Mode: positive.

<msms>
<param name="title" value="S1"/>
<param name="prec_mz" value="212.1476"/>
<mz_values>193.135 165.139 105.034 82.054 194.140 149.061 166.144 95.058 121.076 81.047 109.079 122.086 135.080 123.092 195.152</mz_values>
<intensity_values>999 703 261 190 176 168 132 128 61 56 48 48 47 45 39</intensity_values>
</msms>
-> Likely formula C11H18N2O2 ([M+H]+, ion C11H19N2O2+). What was isolated is the M+1 isotope of that ion. Retention 2.3 min.

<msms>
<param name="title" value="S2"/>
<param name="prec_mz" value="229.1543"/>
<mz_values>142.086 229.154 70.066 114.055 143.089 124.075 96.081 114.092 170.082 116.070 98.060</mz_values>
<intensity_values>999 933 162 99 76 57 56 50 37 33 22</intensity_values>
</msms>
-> Tentatively Tmap, CC(C(=O)N1CCCC1C(=O)[O-])[N+](C)(C)C (C11H21N2O3, [M]+). Retention 0.3 min.
Ranked candidates: Tmap, CC(C(=O)N1CCCC1C(=O)[O-])[N+](C)(C)C as [M]+, p=0.69; C[N+](C)(C)CCC(=O)N1CCCC1C(=O)O as [M]+ (in silico), p=0.03; not listed, p=0.28
Peak formulas, by exact mass: 70.066 C4H8N+ (C7H13NO3 lost); 96.081 C6H10N+ (C5H11NO3 lost); 114.055 C5H8NO2+ (C6H13NO lost); 114.092 C6H12NO+ (C5H9NO2 lost); 124.075 C7H10NO+ (C4H11NO2 lost); 142.086 C7H12NO2+ (C4H9NO lost); 229.154 C11H21N2O3+ (precursor)

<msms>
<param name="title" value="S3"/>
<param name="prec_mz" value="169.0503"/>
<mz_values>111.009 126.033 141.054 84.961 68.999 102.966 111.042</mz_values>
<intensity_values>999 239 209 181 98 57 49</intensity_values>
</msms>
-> Tentatively 2,6-Dimethoxyquinone, COC1=CC(=O)C=C(OC)C1=O (C8H8O4, [M+H]+). Likely class: Organooxygen compounds. Retention 1.7 min.
Ranked candidates for C8H8O4 [M+H]+: 2,6-Dimethoxyquinone, COC1=CC(=O)C=C(OC)C1=O, p=0.60; 2,5-Dimethoxy-1,4-benzoquinone, COC1=CC(=O)C(OC)=CC1=O, p=0.14; 4,5-dimethoxycyclohexa-3,5-diene-1,2-dione, COC1=CC(=O)C(=O)C=C1OC, p=0.05; 3,5-dimethoxycyclohexa-3,5-diene-1,2-dione, COC1=CC(=O)C(=O)C(OC)=C1, p=0.04; not listed, p=0.17
Peak formulas, by exact mass: 68.999 C3HO2+ (C5H8O2 lost); 111.009 C5H3O3+ (C3H6O lost); 141.054 C7H9O3+ (CO lost)

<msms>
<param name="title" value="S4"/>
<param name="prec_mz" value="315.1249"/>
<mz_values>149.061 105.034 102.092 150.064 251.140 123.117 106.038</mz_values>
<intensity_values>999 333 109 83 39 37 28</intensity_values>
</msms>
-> Tentatively Diethylene glycol dibenzoate, O=C(OCCOCCOC(=O)c1ccccc1)c1ccccc1 (C18H18O5, [M+H]+). Retention 2.4 min.
Ranked candidates for C18H18O5 [M+H]+: Diethylene glycol dibenzoate, O=C(OCCOCCOC(=O)c1ccccc1)c1ccccc1, p=0.56; not listed, p=0.44
Peak formulas, by exact mass: 105.034 C7H5O+; 149.061 C9H9O2+ (C9H10O3 lost)

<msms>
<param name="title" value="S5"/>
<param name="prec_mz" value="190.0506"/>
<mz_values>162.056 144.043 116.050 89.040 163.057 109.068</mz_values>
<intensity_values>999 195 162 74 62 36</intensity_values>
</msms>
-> Likely Kynurenic acid, O=C(O)c1cc(=O)c2ccccc2[nH]1 (C10H7NO3, [M+H]+). Likely class: Quinolines and derivatives. Retention 1.3 min.
Ranked candidates for C10H7NO3 [M+H]+: Kynurenic acid, O=C(O)c1cc(=O)c2ccccc2[nH]1, p=0.79; 8-hydroxy-2-quinolinecarboxylic acid, O=C(O)c1ccc2cccc(O)c2n1, p=0.05; not listed, p=0.16
Peak formulas, by exact mass: 89.040 C7H5+ (C3H3NO3 lost); 116.050 C8H6N+ (C2H2O3 lost); 144.043 C9H6NO+ (CH2O2 lost); 162.056 C9H8NO2+ (CO lost)

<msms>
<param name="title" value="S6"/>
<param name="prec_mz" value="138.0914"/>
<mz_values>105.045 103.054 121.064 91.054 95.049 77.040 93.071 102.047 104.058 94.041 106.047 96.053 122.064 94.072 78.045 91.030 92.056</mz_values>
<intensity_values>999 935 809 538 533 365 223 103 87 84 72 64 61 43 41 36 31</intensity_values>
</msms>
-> Composition C8H12NO+; not identified further. Likely class: Benzene and substituted derivatives. Retention 0.4 min.
Peak formulas, by exact mass: 77.040 C6H5+ (C2H7NO lost); 91.054 C7H7+ (CH5NO lost); 93.071 C7H9+ (CH3NO lost); 95.049 C6H7O+ (C2H5N lost); 103.054 C8H7+ (H2O + NH3 lost); 121.064 C8H9O+ (NH3 lost)

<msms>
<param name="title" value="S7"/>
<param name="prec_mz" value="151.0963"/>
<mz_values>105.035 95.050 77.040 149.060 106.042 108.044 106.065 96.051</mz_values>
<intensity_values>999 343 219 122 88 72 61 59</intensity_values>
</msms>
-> Composition C6H15O4+; not identified further. Some main peaks are unassigned, so the spectrum may be mixed. Retention 0.4 min.

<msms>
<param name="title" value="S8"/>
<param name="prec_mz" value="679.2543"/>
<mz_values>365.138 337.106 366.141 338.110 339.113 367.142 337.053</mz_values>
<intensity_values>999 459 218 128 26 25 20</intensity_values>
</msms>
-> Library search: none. Candidate ion formulas, none certain: C40H39O10+, score 0.14. Retention 2.1 min.

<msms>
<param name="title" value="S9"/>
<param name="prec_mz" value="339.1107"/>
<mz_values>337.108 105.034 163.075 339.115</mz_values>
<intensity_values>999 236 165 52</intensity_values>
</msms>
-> Tentatively Diethylene glycol dibenzoate, O=C(OCCOCCOC(=O)c1ccccc1)c1ccccc1 (C18H18O5, [M+Na]+). What was isolated is the M+2 isotope of that ion. Retention 1.8 min.

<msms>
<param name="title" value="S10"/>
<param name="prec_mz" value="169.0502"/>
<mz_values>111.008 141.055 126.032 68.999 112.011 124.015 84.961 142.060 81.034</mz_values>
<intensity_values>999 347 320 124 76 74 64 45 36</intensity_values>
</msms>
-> Tentatively 2,6-Dimethoxyquinone, COC1=CC(=O)C=C(OC)C1=O (C8H8O4, [M+H]+). Likely class: Organooxygen compounds. Retention 1.8 min.
Ranked candidates for C8H8O4 [M+H]+: 2,6-Dimethoxyquinone, COC1=CC(=O)C=C(OC)C1=O, p=0.60; 2,5-Dimethoxy-1,4-benzoquinone, COC1=CC(=O)C(OC)=CC1=O, p=0.14; 4,5-dimethoxycyclohexa-3,5-diene-1,2-dione, COC1=CC(=O)C(=O)C=C1OC, p=0.05; 3,5-dimethoxycyclohexa-3,5-diene-1,2-dione, COC1=CC(=O)C(=O)C(OC)=C1, p=0.04; not listed, p=0.17
Peak formulas, by exact mass: 68.999 C3HO2+ (C5H8O2 lost); 111.008 C5H3O3+ (C3H6O lost); 141.055 C7H9O3+ (CO lost)

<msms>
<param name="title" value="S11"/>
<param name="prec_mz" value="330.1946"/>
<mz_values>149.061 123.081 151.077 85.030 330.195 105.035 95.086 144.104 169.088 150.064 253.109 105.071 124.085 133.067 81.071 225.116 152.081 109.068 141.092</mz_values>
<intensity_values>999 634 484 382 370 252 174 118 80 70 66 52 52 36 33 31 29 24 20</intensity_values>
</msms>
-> A weak lead: CAR 9:2;O2, C16H27NO6, [M+H]+. Retention 2.7 min.
Peak formulas, by exact mass: 85.030 C4H5O2+; 95.086 C7H11+; 105.035 C7H5O+; 105.071 C8H9+; 123.081 C8H11O+; 144.104 C7H14NO2+ (C9H14O4 lost); 149.061 C9H9O2+ (C7H19NO4 lost); 151.077 C9H11O2+ (C7H17NO4 lost); 169.088 C9H13O3+ (C7H15NO3 lost); 253.109 C13H17O5+ (C3H11NO lost); 330.195 C16H28NO6+ (precursor)

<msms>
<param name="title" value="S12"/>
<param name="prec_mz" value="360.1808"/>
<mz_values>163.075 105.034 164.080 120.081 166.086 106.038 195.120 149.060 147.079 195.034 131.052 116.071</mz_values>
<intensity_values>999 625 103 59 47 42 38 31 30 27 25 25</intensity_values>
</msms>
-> Tentatively Di(propylene glycol) dibenzoate, CC(COCC(C)OC(=O)c1ccccc1)OC(=O)c1ccccc1 (C20H22O5, [M+NH4]+). Likely class: Benzene and substituted derivatives. Retention 0.6 min.
Ranked candidates for C20H22O5 [M+NH4]+: Di(propylene glycol) dibenzoate, CC(COCC(C)OC(=O)c1ccccc1)OC(=O)c1ccccc1, p=0.62; 2-(2-benzoyloxypropoxy)propyl benzoate, CC(COC(=O)c1ccccc1)OCC(C)OC(=O)c1ccccc1, p=0.14; 2-(1-benzoyloxypropan-2-yloxy)propyl benzoate, CC(COC(=O)c1ccccc1)OC(C)COC(=O)c1ccccc1, p=0.06; 3-(3-benzoyloxypropoxy)propyl benzoate, O=C(OCCCOCCCOC(=O)c1ccccc1)c1ccccc1, p=0.04; not listed, p=0.14
Peak formulas, by exact mass: 105.034 C7H5O+; 163.075 C10H11O2+ (C10H15NO3 lost); 166.086 C9H12NO2+ (C11H14O3 lost)

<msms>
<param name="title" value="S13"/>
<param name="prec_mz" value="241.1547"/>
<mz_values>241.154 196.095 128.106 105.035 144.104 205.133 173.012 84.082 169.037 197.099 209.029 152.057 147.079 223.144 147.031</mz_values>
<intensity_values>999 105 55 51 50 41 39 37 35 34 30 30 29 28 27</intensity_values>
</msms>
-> Composition C12H21N2O3+; not identified further. This scan alone may not settle the call. Retention 0.5 min.

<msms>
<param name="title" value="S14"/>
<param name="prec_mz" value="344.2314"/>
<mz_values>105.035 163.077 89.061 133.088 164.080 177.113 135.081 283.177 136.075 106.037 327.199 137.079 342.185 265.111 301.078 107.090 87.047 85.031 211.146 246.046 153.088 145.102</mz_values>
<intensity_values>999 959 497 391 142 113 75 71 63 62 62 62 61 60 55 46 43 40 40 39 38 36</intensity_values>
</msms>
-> Likely heptaethylene glycol, OCCOCCOCCOCCOCCOCCOCCO (C14H30O8, [M+NH4]+). Likely class: Organooxygen compounds. Retention 2.6 min.
Ranked candidates for C14H30O8 [M+NH4]+: heptaethylene glycol, OCCOCCOCCOCCOCCOCCOCCO, p=0.87; not listed, p=0.13
Peak formulas, by exact mass: 89.061 C4H9O2+; 105.035 C7H5O+; 133.088 C6H13O3+; 135.081 C9H11O+; 163.077 C10H11O2+ (C4H23NO6 lost); 177.113 C8H17O4+ (C6H17NO4 lost); 283.177 C12H27O7+ (C2H7NO lost); 327.199 C14H31O8+ (NH3 lost)

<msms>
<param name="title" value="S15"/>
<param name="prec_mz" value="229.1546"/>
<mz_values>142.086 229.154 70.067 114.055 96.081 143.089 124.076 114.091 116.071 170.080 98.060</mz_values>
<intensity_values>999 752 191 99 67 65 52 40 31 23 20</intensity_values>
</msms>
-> Tentatively Tmap, CC(C(=O)N1CCCC1C(=O)[O-])[N+](C)(C)C (C11H21N2O3, [M]+). Retention 0.4 min.
Ranked candidates: Tmap, CC(C(=O)N1CCCC1C(=O)[O-])[N+](C)(C)C as [M]+, p=0.69; C[N+](C)(C)CCC(=O)N1CCCC1C(=O)O as [M]+ (in silico), p=0.03; not listed, p=0.28
Peak formulas, by exact mass: 70.067 C4H8N+ (C7H13NO3 lost); 96.081 C6H10N+ (C5H11NO3 lost); 114.055 C5H8NO2+ (C6H13NO lost); 124.076 C7H10NO+ (C4H11NO2 lost); 142.086 C7H12NO2+ (C4H9NO lost); 229.154 C11H21N2O3+ (precursor)

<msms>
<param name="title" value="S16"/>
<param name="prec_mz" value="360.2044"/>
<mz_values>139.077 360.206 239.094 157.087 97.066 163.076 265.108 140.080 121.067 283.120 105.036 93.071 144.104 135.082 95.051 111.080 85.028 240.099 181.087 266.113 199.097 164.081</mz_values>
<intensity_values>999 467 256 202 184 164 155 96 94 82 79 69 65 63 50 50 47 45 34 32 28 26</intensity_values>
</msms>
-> Composition C17H30NO7+; not identified further. Likely class: Fatty Acyls. This scan alone may not settle the call. Retention 2.6 min.
Peak formulas, by exact mass: 85.028 C4H5O2+; 93.071 C7H9+; 95.051 C6H7O+; 97.066 C6H9O+; 105.036 C7H5O+; 111.080 C7H11O+; 121.067 C8H9O+; 135.082 C9H11O+; 139.077 C8H11O2+; 144.104 C7H14NO2+; 157.087 C8H13O3+; 163.076 C10H11O2+ (C7H19NO5 lost); 265.108 C14H17O5+ (C3H13NO2 lost); 283.120 C14H19O6+ (C3H11NO lost); 360.206 C17H30NO7+ (precursor)

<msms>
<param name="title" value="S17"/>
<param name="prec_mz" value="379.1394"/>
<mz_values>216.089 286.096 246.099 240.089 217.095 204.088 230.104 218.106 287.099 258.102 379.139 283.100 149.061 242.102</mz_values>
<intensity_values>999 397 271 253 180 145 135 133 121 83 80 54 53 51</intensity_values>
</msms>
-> Likely formula C15H18N6O6 ([M+H]+, ion C15H19N6O6+). Retention 2.3 min.
Ranked candidates for C15H18N6O6 [M+H]+: COC(=O)NC(C(=O)O)C(O)Cc1c(C)nc2n(C)c3nc[nH]c3c(=O)n12 (in silico), p=0.22; not listed, p=0.78
Peak formulas, by exact mass: 149.061 C9H9O2+; 242.102 C11H16NO5+ (C4H3N5O lost); 258.102 C12H12N5O2+ (C3H7NO4 lost); 286.096 C13H12N5O3+ (C2H7NO3 lost); 379.139 C15H19N6O6+ (precursor)

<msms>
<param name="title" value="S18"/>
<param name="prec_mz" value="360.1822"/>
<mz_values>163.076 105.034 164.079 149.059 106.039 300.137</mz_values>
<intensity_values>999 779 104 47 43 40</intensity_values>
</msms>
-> Tentatively Di(propylene glycol) dibenzoate, CC(COCC(C)OC(=O)c1ccccc1)OC(=O)c1ccccc1 (C20H22O5, [M+NH4]+). Likely class: Benzene and substituted derivatives. Retention 1.1 min.
Ranked candidates for C20H22O5 [M+NH4]+: Di(propylene glycol) dibenzoate, CC(COCC(C)OC(=O)c1ccccc1)OC(=O)c1ccccc1, p=0.63; 2-(2-benzoyloxypropoxy)propyl benzoate, CC(COC(=O)c1ccccc1)OCC(C)OC(=O)c1ccccc1, p=0.14; 2-(1-benzoyloxypropan-2-yloxy)propyl benzoate, CC(COC(=O)c1ccccc1)OC(C)COC(=O)c1ccccc1, p=0.06; 3-(3-benzoyloxypropoxy)propyl benzoate, O=C(OCCCOCCCOC(=O)c1ccccc1)c1ccccc1, p=0.04; not listed, p=0.13
Peak formulas, by exact mass: 105.034 C7H5O+; 149.059 C9H9O2+; 163.076 C10H11O2+ (C10H15NO3 lost)

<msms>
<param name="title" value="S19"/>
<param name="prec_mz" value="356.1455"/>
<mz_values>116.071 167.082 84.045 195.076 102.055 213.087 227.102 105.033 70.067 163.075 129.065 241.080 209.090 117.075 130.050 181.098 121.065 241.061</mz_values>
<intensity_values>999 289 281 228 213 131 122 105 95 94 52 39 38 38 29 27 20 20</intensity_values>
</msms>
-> Likely formula C15H21N3O7 ([M+H]+, ion C15H22N3O7+). Retention 0.8 min.
Ranked candidates: Glu-Glu-Pro, NC(CCC(=O)O)C(=O)NC(CCC(=O)O)C(=O)N1CCCC1C(=O)O as [M+H-H2O]+, p=0.18; O=C(O)CCC(NC(=O)C1CCC(=O)N1)C(=O)N1CCCC1C(=O)O as [M+H]+ (in silico), p=0.13; not listed, p=0.69
Peak formulas, by exact mass: 70.067 C4H8N+; 84.045 C4H6NO+; 102.055 C4H8NO2+; 116.071 C5H10NO2+; 129.065 C5H9N2O2+; 163.075 C10H11O2+ (C5H11N3O5 lost); 167.082 C8H11N2O2+ (C7H11NO5 lost); 195.076 C9H11N2O3+ (C6H11NO4 lost); 213.087 C9H13N2O4+ (C6H9NO3 lost); 227.102 C10H15N2O4+ (C5H7NO3 lost)

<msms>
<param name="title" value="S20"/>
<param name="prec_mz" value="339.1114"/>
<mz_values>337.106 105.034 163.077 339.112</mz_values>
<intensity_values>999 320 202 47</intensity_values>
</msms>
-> Tentatively Diethylene glycol dibenzoate, O=C(OCCOCCOC(=O)c1ccccc1)c1ccccc1 (C18H18O5, [M+Na]+). What was isolated is the M+2 isotope of that ion. Retention 1.3 min.

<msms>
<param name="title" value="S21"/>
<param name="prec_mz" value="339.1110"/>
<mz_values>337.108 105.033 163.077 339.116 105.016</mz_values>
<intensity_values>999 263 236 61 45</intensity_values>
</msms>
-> Tentatively Diethylene glycol dibenzoate, O=C(OCCOCCOC(=O)c1ccccc1)c1ccccc1 (C18H18O5, [M+Na]+). What was isolated is the M+2 isotope of that ion. Retention 1.6 min.

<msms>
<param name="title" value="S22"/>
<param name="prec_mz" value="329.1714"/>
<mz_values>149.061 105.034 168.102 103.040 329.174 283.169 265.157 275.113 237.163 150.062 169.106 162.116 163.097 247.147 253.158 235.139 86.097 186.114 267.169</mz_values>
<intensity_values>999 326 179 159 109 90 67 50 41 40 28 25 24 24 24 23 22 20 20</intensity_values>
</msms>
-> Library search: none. Candidate ion formulas, none certain: C15H25N2O6+, score 0.77. The first would be C15H24N2O6 as [M+H]+. Under C15H25N2O6+: main product ions: 283.169 C14H23N2O4+, 265.157 C14H21N2O3+, 237.163 C13H21N2O2+, 168.102 C9H14NO2+, 149.061 C9H9O2+, 105.034 C7H5O+, 103.040 C4H7O3+. Retention 2.3 min.

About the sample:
Species: Homo sapiens
Acquired on: maXis
Preparation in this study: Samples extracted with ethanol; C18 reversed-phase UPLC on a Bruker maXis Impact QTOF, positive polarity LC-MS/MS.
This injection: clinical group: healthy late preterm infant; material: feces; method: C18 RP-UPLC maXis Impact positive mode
